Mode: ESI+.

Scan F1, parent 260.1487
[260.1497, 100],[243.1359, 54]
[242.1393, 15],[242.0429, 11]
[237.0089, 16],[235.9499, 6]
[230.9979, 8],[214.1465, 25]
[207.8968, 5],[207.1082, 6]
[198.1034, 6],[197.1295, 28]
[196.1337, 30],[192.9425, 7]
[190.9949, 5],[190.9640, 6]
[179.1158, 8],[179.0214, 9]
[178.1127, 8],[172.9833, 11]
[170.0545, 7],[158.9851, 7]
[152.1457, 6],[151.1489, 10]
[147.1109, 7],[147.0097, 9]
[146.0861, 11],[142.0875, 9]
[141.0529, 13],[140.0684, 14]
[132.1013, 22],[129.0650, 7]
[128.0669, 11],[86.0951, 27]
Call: By mass alone: 132.1013 C6H14NO2+. It comes off at 1.5 min.

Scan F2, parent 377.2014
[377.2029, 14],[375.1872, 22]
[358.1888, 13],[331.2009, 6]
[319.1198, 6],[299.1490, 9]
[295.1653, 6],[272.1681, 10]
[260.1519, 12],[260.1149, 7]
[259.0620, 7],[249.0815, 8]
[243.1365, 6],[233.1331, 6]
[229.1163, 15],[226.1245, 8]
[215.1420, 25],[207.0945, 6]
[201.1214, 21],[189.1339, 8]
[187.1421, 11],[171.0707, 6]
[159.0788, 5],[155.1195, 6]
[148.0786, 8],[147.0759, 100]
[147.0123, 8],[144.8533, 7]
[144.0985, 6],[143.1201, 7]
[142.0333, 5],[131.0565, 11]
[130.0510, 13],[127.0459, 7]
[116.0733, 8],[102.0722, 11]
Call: By mass alone: 147.0759 C5H11N2O3+. It comes off at 1.6 min.

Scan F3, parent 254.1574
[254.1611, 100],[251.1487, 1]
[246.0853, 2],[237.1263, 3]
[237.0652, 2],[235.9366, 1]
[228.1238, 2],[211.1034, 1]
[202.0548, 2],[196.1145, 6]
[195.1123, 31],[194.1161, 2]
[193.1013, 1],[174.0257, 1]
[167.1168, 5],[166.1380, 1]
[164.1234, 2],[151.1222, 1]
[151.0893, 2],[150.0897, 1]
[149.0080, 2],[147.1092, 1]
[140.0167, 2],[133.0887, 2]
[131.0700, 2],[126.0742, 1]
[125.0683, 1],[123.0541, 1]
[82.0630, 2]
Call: No confident match or formula. It comes off at 1.6 min.

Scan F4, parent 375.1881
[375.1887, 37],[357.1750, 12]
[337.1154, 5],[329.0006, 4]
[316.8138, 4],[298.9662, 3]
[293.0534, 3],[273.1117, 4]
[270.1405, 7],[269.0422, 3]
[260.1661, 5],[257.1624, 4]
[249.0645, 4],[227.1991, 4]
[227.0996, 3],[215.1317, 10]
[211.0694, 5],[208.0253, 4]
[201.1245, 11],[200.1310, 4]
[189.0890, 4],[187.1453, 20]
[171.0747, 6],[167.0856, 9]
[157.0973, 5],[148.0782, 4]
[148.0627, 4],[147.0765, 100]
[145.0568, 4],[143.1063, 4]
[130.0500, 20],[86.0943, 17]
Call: Neutral losses: H2O to 357.1750. By mass alone: 171.0747 C7H11N2O3+. It comes off at 1.6 min.

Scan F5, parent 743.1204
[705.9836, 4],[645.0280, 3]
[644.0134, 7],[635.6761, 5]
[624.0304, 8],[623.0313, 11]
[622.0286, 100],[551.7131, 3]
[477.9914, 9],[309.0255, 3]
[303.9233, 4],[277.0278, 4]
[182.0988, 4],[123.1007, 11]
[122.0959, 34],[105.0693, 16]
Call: By mass alone: 122.0959 C8H12N+, 105.0693 C8H9+. It comes off at 1.6 min.

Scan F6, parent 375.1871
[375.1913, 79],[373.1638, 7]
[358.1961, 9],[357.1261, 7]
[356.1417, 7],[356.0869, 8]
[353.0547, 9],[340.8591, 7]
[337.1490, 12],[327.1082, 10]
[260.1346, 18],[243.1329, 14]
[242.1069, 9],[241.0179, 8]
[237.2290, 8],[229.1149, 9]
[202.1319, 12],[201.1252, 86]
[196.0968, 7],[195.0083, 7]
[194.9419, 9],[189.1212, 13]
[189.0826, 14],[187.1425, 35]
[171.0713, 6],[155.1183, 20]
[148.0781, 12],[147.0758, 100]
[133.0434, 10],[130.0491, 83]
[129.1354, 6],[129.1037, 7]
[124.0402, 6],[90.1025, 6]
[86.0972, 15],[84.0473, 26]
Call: By mass alone: 147.0758 C5H11N2O3+, 130.0491 C5H8NO3+, 90.1025 C3H12N3+. It comes off at 1.6 min.

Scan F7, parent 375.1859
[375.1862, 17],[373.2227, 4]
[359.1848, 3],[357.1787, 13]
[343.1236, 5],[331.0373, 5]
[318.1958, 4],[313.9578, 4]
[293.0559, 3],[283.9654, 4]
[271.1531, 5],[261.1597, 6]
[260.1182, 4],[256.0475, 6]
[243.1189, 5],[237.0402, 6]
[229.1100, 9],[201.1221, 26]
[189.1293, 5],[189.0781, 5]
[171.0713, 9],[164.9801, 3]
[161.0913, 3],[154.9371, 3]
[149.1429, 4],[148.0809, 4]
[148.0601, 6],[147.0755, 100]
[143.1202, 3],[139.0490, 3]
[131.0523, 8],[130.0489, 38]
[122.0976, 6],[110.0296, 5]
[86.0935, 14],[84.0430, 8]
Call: Tentative composition C15H27N4O7+. Estimated probability 0.56. It comes off at 1.7 min.
Chance of each structure for C15H26N4O7 [M+H]+: Leu-Asp-Gln, CC(C)CC(N)C(=O)NC(CC(=O)O)C(=O)NC(CCC(N)=O)C(=O)O, p=21%; Asp-Ile-Gln, CCC(C)C(NC(=O)C(N)CC(=O)O)C(=O)NC(CCC(N)=O)C(=O)O, p=6%; Asp-Leu-Gln, CC(C)CC(NC(=O)C(N)CC(=O)O)C(=O)NC(CCC(N)=O)C(=O)O, p=6%; Ile-Asp-Gln, CCC(C)C(N)C(=O)NC(CC(=O)O)C(=O)NC(CCC(N)=O)C(=O)O, p=4%; something else, p=63%
Peaks: 130.0489 C5H8NO3+; 147.0755 C5H11N2O3+; 148.0601 C5H10NO4+; 201.1221 C9H17N2O3+; 375.1862 C15H27N4O7+ (precursor)

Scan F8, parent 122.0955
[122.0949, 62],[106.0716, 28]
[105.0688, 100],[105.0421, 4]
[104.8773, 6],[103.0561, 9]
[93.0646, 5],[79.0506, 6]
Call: Neutral losses: NH3 to 105.0688. By mass alone: 105.0688 C8H9+. It comes off at 1.7 min.

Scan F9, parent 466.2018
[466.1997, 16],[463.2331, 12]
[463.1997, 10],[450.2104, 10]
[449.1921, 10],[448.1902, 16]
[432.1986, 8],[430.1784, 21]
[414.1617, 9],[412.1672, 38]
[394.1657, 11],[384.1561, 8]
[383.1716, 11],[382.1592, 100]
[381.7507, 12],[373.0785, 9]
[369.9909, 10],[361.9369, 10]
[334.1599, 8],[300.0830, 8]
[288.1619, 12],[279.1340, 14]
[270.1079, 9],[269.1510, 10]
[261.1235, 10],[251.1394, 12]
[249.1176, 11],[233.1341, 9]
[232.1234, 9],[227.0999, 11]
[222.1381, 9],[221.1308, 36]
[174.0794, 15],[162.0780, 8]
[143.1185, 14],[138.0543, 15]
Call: Neutral losses: H2O to 448.1902, 2 H2O to 430.1784, 3 H2O to 412.1672. By mass alone: 138.0543 C7H8NO2+. It comes off at 1.7 min.

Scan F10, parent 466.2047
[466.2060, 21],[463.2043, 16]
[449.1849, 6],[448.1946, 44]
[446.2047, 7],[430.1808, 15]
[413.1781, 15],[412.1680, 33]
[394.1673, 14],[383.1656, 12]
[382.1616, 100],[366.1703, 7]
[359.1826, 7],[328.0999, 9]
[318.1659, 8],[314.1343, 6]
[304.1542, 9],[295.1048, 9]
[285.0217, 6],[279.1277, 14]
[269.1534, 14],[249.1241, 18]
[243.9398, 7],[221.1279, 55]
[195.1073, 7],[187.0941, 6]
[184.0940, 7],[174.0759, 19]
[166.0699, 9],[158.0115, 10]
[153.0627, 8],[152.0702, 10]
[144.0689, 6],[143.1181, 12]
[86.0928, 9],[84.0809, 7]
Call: Neutral losses: 2 H2O to 430.1808. By mass alone: 152.0702 C8H10NO2+, 84.0809 C5H10N+. It comes off at 1.7 min.

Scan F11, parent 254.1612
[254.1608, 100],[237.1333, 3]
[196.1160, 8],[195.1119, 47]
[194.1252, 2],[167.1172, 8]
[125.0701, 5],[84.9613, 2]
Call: [M+H]+ of C11H19N5O2; a weak lead is Verpacamide A, NC(N)=NCCCC1NC(=O)C2CCCN2C1=O or something close to it. Likely class: Carboxylic acids and derivatives. A better scan would help confirm this. Estimated probability 0.65. It comes off at 1.8 min.
Chance of each structure for C11H19N5O2 [M+H]+: Verpacamide A, NC(N)=NCCCC1NC(=O)C2CCCN2C1=O, p=65%; something else, p=35%
Peaks: 125.0701 C6H9N2O+; 167.1172 C9H15N2O+ loss of C2H5N3O; 195.1119 C10H15N2O2+ loss of CH5N3; 237.1333 C11H17N4O2+ loss of NH3; 254.1608 C11H20N5O2+ (precursor)

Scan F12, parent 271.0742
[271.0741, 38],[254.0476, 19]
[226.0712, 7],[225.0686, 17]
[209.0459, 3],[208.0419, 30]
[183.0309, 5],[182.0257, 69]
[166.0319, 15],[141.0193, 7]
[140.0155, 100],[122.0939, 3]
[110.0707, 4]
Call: [M+H]+ of C11H14N2O4S, probably 3-(Cystein-S-yl)paracetamol, CC(=O)Nc1ccc(O)c(SCC(N)C(=O)O)c1. Likely class: Carboxylic acids and derivatives. Estimated probability 0.76. It comes off at 1.8 min.
Chance of each structure for C11H14N2O4S [M+H]+: 3-(Cystein-S-yl)paracetamol, CC(=O)Nc1ccc(O)c(SCC(N)C(=O)O)c1, p=76%; something else, p=24%
Peaks: 140.0155 C6H6NOS+; 166.0319 C8H8NOS+; 182.0257 C8H8NO2S+ loss of C3H7NO2; 208.0419 C10H10NO2S+ loss of CH5NO2; 225.0686 C10H13N2O2S+ loss of CH2O2; 254.0476 C11H12NO4S+ loss of NH3; 271.0741 C11H15N2O4S+ (precursor)

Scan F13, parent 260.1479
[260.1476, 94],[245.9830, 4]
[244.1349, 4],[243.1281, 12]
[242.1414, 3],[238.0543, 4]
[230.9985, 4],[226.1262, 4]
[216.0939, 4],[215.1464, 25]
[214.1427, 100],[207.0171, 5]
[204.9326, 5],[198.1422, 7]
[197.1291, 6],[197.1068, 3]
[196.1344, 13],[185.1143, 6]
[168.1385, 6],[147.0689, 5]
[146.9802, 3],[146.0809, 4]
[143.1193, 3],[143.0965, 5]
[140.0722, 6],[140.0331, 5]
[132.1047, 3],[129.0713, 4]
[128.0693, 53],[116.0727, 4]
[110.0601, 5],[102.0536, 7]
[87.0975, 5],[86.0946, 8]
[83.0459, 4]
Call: Ion C12H22NO5+, likely [M+H]+ of C12H21NO5; structure open. A better scan would help confirm this. Estimated probability 0.73. It comes off at 1.8 min.
Peaks: 102.0536 C4H8NO2+; 110.0601 C6H8NO+; 128.0693 C6H10NO2+; 140.0331 C6H6NO3+; 146.0809 C6H12NO3+; 214.1427 C11H20NO3+ loss of CH2O2; 260.1476 C12H22NO5+ (precursor)

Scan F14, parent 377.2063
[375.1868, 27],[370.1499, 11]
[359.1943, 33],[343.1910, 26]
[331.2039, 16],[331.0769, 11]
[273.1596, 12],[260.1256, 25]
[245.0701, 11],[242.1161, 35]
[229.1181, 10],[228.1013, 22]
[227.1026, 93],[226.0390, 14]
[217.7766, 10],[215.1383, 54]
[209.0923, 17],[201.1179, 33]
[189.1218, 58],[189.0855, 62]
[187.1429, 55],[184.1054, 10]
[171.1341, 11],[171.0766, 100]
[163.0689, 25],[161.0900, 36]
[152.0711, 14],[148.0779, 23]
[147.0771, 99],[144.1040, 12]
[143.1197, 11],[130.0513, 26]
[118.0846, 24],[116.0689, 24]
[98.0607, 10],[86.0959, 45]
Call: Neutral losses: H2O to 359.1943. By mass alone: 86.0959 C5H12N+. Often a marker: 86.0959 (leucine or isoleucine immonium); isomers are possible. It comes off at 1.8 min.

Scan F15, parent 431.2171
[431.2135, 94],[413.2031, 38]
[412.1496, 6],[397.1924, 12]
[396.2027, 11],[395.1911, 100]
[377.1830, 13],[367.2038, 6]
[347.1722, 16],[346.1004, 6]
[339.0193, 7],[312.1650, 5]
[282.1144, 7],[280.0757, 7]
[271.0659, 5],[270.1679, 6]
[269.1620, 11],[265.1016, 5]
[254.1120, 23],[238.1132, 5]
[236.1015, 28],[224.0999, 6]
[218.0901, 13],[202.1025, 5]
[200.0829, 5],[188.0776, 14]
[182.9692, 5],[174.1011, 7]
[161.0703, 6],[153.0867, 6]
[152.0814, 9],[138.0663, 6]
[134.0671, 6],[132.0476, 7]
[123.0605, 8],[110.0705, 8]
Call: Neutral losses: 3 H2O to 377.1830, C6H10O5 to 269.1620. By mass alone: 174.1011 C10H12N3+, 110.0705 C5H8N3+. It comes off at 1.8 min.

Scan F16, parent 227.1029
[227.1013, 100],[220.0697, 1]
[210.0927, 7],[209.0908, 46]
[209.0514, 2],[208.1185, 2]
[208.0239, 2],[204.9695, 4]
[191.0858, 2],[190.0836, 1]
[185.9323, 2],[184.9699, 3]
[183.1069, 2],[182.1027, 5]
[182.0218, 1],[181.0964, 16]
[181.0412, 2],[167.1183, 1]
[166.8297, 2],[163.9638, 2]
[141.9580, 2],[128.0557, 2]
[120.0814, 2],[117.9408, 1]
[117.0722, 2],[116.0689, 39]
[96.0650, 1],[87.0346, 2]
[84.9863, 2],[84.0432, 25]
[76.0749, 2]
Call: [M+H]+ of C10H14N2O4; a weak lead is Cyclo(Pro-Glu), O=C(O)CCC1NC(=O)C2CCCN2C1=O or something close to it. Likely class: Carboxylic acids and derivatives. A better scan would help confirm this. Estimated probability 0.58. It comes off at 1.9 min.
Chance of each structure for C10H14N2O4 [M+H]+: Cyclo(Pro-Glu), O=C(O)CCC1NC(=O)C2CCCN2C1=O, p=58%; PyroGlu-Pro, O=C1CCC(C(=O)N2CCCC2C(=O)O)N1, p=3%; something else, p=39%
Peaks: 76.0749 C3H10NO+; 84.0432 C4H6NO+; 181.0964 C9H13N2O2+ loss of CH2O2; 209.0908 C10H13N2O3+ loss of H2O; 227.1013 C10H15N2O4+ (precursor)

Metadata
Source: Homo sapiens
Acquired on: maXis
Study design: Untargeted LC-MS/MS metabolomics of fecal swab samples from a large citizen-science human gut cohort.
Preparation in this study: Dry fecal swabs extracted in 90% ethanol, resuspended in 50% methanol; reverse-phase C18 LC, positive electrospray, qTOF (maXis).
Clinical group: unhealthy (not otherwise specified)
Material: feces
Extract: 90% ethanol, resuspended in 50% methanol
Project: AmericanGut3K dataset
